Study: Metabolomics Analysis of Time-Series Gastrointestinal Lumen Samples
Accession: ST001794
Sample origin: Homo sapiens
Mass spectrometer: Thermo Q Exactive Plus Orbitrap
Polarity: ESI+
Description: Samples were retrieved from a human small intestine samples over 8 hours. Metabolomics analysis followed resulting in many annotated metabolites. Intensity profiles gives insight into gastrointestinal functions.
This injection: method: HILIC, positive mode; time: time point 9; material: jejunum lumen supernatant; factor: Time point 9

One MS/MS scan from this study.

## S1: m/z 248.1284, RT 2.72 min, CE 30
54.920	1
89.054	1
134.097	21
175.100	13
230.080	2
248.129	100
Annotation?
Likely formula C14H17NO3 ([M+H]+, ion C14H18NO3+). A better scan would help confirm this.
Peak assignments: 248.129 = C14H18NO3+ (precursor); 175.100 = C11H13NO+•; 134.097 = C9H12N+
